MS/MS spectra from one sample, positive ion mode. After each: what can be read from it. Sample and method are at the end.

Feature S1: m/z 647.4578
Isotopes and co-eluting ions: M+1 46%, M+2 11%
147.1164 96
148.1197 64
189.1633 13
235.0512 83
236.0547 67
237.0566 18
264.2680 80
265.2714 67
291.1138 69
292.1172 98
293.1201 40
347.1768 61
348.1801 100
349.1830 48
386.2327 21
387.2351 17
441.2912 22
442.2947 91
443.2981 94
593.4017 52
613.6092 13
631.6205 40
Tentative composition C42H64O3P+. The call may need more than this one scan. Some main peaks are unassigned, so the spectrum may be mixed. Eluted at 9.9 min. CE 35.

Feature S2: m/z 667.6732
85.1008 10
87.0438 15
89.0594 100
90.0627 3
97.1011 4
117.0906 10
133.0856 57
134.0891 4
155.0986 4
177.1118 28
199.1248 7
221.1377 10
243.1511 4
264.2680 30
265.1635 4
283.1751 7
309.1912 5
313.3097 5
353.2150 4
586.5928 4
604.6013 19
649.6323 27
Tentatively the lipid Cer 42:1;O2 (C42H83NO3, [M+NH4]+). This scan alone may not settle the call. (p = 0.81). Eluted at 9.9 min. CE 35.
Peak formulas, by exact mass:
85.1008 C6H13+
87.0438 C4H7O2+
117.0906 C6H13O2+
264.2680 C18H34N+
313.3097 C20H41O2+
604.6013 C40H78NO2+ loss of C2H9NO

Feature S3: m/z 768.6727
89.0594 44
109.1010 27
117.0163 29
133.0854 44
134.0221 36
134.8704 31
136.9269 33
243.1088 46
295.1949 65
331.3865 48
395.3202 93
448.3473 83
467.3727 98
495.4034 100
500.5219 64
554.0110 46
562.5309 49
The ion is C46H90NO7+. This scan alone may not settle the call. Eluted at 9.9 min. CE 35.

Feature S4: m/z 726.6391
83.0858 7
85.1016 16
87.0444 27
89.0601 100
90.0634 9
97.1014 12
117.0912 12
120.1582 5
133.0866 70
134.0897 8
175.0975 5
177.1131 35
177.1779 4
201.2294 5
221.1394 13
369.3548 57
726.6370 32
Low-mass fragments fit 117.0912 C6H13O2+, 97.1014 C7H13+, 89.0601 C4H9O2+, 87.0444 C4H7O2+, 83.0858 C6H11+. The spectrum may be mixed. Eluted at 9.9 min. CE 35.

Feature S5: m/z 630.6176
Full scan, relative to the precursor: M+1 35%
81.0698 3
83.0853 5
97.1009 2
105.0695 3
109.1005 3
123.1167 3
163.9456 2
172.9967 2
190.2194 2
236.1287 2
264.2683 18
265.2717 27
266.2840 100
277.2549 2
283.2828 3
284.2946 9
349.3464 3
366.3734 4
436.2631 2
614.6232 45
Ion C42H80NO2+, likely [M+H-H2O]+ of C42H81NO3; structure open. (p = 0.73). Eluted at 9.9 min. CE 35.
Peak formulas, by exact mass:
83.0853 C6H11+
264.2683 C18H34N+
266.2840 C18H36N+
284.2946 C18H38NO+
Structure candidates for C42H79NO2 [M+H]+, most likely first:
N-(3-hydroxyoctadec-4-en-2-yl)tetracosa-2,4-dienamide, CCCCCCCCCCCCCC=CC(O)C(C)NC(=O)C=CC=CCCCCCCCCCCCCCCCCCCC: 0.06
not listed: 0.94

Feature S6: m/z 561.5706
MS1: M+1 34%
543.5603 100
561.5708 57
Tentative composition C37H73N2O+. This scan alone may not settle the call. (p = 0.87). Eluted at 9.9 min. CE 35.
Peak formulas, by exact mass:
543.5603 C37H71N2+ loss of H2O
561.5708 C37H73N2O+ (precursor)

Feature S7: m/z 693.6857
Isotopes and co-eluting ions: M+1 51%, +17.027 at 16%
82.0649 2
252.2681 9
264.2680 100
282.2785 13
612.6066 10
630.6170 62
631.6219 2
Tentatively the lipid Cer 44:2;O2 (C44H85NO3, [M+NH4]+). (p = 0.66). Eluted at 9.9 min. CE 35.
Peak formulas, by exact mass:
252.2681 C17H34N+
264.2680 C18H34N+
282.2785 C18H36NO+
612.6066 C42H78NO+ loss of C2H11NO2
630.6170 C42H80NO2+ loss of C2H9NO

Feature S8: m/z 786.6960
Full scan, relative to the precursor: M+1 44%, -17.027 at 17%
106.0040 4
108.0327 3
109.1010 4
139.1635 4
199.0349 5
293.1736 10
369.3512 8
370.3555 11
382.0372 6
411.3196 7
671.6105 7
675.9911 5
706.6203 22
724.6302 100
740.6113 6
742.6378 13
Tentative composition C50H92NO5+. This scan alone may not settle the call. Eluted at 9.9 min. CE 35.

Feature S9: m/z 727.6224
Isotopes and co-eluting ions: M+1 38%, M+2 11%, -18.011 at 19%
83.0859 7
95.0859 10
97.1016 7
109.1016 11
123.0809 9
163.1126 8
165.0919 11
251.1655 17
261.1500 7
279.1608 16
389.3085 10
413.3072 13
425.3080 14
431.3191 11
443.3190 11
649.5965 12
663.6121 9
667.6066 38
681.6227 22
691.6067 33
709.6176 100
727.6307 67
Low-mass fragments fit 83.0859 C6H11+. Eluted at 9.9 min. CE 35.

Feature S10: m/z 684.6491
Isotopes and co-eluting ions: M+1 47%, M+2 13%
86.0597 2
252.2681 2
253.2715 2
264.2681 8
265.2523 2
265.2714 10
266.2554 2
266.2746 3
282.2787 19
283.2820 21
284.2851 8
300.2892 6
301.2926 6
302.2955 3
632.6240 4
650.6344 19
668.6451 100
Tentative composition C42H86NO5+. Some main peaks are unassigned, so the spectrum may be mixed. Eluted at 9.9 min. CE 35.

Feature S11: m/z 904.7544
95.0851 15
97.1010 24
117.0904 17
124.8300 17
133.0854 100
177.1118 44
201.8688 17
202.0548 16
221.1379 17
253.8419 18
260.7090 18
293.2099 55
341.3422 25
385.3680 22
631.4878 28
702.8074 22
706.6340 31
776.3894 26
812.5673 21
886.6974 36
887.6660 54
Tentative composition C55H102NO8+. This scan alone may not settle the call. (p = 0.82). Eluted at 9.9 min. CE 35.
Peak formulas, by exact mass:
95.0851 C7H11+
97.1010 C7H13+
117.0904 C6H13O2+
202.0548 C4H12NO8+
293.2099 C18H29O3+
385.3680 C24H49O3+
706.6340 C44H84NO5+

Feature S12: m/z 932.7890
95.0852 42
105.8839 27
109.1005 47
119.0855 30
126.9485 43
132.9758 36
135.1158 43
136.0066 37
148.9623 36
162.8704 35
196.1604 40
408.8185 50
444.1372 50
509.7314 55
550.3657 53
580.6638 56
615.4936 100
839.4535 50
The ion is C57H106NO8+. This scan alone may not settle the call. Some main peaks are unassigned, so the spectrum may be mixed. Eluted at 9.9 min. CE 35.

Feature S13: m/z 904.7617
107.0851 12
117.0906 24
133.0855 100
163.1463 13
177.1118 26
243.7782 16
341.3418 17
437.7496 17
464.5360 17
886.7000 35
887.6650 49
Tentative composition C55H102NO8+. This scan alone may not settle the call. Eluted at 9.8 min. CE 35.

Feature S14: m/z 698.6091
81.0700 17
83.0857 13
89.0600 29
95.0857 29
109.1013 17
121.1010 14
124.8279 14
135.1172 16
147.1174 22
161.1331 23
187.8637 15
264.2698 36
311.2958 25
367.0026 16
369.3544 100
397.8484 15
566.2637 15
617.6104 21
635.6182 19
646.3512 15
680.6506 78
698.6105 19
Tentative composition C45H80NO4+. This scan alone may not settle the call. Eluted at 9.9 min. CE 35.

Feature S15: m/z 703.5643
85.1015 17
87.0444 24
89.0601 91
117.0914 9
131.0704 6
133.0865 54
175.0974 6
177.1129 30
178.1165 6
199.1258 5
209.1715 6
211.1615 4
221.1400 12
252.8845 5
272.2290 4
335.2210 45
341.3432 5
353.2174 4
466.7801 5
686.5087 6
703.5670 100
Low-mass fragments fit 131.0704 C6H11O3+, 89.0601 C4H9O2+, 87.0444 C4H7O2+, 85.1015 C6H13+. The spectrum may be mixed. Eluted at 9.8 min. CE 35.

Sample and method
Species: Homo sapiens
Instrument: Obitrap ID-X Tribrid
Decomposition stage: Skeletonised
Clinical group: deceased body donor
Material: tibial bone
Time: 219 days post-mortem
Method: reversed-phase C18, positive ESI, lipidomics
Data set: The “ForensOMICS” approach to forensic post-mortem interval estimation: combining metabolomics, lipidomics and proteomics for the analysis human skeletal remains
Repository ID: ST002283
